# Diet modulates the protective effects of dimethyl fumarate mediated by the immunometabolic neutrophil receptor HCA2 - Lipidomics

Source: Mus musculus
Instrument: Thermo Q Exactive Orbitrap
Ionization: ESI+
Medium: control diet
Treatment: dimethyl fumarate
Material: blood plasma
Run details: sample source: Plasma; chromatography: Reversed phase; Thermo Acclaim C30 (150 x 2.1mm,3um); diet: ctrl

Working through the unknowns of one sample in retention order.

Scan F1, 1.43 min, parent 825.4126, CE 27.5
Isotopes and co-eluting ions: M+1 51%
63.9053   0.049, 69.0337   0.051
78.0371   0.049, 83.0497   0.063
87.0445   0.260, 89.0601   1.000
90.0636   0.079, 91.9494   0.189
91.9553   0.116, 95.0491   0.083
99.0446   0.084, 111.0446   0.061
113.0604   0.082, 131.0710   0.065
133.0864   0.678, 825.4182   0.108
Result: Fragments with one fitting formula: 89.0601 C4H9O2+, 87.0445 C4H7O2+. Often a marker: 89.0601 (polyethylene glycol unit); isomers are possible. Formula: undetermined. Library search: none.

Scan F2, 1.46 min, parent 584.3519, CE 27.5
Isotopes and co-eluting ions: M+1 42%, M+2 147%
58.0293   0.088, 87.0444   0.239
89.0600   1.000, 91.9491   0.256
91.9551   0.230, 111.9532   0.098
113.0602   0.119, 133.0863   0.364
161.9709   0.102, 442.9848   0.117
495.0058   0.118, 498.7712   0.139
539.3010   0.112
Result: Fragments with one fitting formula: 89.0600 C4H9O2+, 87.0444 C4H7O2+, 58.0293 C2H4NO+. Often a marker: 89.0600 (polyethylene glycol unit); isomers are possible. Formula: undetermined. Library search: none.

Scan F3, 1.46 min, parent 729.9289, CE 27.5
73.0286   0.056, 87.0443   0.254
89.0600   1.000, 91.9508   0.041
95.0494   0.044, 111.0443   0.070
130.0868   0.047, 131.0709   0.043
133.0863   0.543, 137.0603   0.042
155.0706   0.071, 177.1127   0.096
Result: Fragments with one fitting formula: 89.0600 C4H9O2+, 87.0443 C4H7O2+, 73.0286 C3H5O2+. Often a marker: 89.0600 (polyethylene glycol unit); isomers are possible. Formula: undetermined. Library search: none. The spectrum may be mixed.

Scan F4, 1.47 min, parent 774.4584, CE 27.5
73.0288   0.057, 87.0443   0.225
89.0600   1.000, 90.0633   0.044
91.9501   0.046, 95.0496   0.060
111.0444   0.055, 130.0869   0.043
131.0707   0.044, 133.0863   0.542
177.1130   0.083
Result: Fragments with one fitting formula: 89.0600 C4H9O2+, 87.0443 C4H7O2+, 73.0288 C3H5O2+. Often a marker: 89.0600 (polyethylene glycol unit); isomers are possible. Formula: undetermined. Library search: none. The spectrum may be mixed.

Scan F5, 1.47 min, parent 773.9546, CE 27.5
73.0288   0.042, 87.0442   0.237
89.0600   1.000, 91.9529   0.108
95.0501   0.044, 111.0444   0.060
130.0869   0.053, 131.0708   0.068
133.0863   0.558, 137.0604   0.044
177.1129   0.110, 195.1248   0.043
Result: Fragments with one fitting formula: 89.0600 C4H9O2+, 87.0442 C4H7O2+. Often a marker: 89.0600 (polyethylene glycol unit); isomers are possible. Formula: undetermined. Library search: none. The spectrum may be mixed.

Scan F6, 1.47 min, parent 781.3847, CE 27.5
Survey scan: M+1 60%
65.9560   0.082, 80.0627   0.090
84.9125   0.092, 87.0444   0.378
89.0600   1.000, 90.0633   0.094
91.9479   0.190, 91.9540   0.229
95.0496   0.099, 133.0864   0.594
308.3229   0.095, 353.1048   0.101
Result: Fragments with one fitting formula: 89.0600 C4H9O2+, 87.0444 C4H7O2+. Often a marker: 89.0600 (polyethylene glycol unit); isomers are possible. Formula: undetermined. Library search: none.

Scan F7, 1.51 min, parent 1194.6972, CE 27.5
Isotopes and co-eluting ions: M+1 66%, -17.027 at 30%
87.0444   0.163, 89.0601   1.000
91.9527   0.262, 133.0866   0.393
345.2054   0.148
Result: Fragments with one fitting formula: 89.0601 C4H9O2+, 87.0444 C4H7O2+. Often a marker: 89.0601 (polyethylene glycol unit); isomers are possible. Formula: undetermined. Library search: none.

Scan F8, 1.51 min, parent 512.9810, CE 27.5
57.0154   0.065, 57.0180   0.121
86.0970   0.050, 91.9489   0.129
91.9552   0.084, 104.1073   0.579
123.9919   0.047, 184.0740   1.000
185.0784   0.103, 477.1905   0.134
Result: Fragments with one fitting formula: 104.1073 C5H14NO+, 86.0970 C5H12N+. Often a marker: 104.1073 (choline); isomers are possible. Formula: undetermined. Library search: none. The spectrum may be mixed.

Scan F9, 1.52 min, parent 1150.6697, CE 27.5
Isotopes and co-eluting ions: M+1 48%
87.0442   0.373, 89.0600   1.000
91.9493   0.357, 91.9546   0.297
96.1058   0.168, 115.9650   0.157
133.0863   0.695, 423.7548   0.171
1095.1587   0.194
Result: Fragments with one fitting formula: 89.0600 C4H9O2+, 87.0442 C4H7O2+. Often a marker: 89.0600 (polyethylene glycol unit); isomers are possible. Formula: undetermined. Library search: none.

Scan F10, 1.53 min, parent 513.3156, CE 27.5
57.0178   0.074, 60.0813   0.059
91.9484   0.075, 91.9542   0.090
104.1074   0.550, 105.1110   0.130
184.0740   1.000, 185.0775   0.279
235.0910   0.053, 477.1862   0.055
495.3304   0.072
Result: Fragments with one fitting formula: 104.1074 C5H14NO+, 60.0813 C3H10N+. Often a marker: 104.1074 (choline); isomers are possible. Formula: undetermined. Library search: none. The spectrum may be mixed.

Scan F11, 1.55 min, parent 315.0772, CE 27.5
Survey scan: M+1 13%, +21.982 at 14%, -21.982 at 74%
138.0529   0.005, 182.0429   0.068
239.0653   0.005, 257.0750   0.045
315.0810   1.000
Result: Likely EDTA, O=C(O)CN(CCN(CC(=O)O)CC(=O)O)CC(=O)O (C10H16N2O8, [M+Na]+). Estimated probability 0.72.
Ranked candidates for C10H16N2O8 [M+Na]+: EDTA, O=C(O)CN(CCN(CC(=O)O)CC(=O)O)CC(=O)O (72%); none of these (28%)
Assigned peaks: 138.0529: C5H9NNaO2+; 182.0429: C6H9NNaO4+; 257.0750: C8H14N2NaO6+ (loss of C2H2O2); 315.0810: C10H16N2NaO8+ precursor

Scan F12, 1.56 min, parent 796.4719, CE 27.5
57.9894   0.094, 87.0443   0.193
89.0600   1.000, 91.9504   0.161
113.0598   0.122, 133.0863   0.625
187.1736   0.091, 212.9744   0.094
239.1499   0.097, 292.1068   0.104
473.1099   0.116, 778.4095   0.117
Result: Fragments with one fitting formula: 89.0600 C4H9O2+, 87.0443 C4H7O2+. Often a marker: 89.0600 (polyethylene glycol unit); isomers are possible. Formula: undetermined. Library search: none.

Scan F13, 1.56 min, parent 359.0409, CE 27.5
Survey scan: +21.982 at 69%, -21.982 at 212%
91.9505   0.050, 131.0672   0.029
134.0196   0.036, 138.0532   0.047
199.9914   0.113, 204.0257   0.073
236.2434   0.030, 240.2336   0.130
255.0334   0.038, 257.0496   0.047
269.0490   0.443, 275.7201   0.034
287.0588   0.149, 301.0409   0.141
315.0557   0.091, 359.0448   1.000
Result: Formula candidates: C14H15O9S+ 0.09. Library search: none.

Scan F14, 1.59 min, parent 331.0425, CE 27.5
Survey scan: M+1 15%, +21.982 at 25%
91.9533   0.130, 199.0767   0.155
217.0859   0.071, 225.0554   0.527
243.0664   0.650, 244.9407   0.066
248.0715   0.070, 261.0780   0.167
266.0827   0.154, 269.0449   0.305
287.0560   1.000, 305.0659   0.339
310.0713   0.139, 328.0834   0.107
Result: Formula candidates: C16H11O8+ 0.21. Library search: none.

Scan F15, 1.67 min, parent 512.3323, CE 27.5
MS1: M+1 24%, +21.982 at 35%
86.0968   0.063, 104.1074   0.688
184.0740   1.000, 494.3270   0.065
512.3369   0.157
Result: A weak lead: LPC 16:0;O, C24H50NO8P, [M+H]+. This ion alone may not settle the call. Estimated probability 0.82.
Assigned peaks: 86.0968: C5H12N+; 104.1074: C5H14NO+; 184.0740: C5H15NO4P+; 494.3270: C24H49NO7P+ (loss of H2O); 512.3369: C24H51NO8P+ precursor
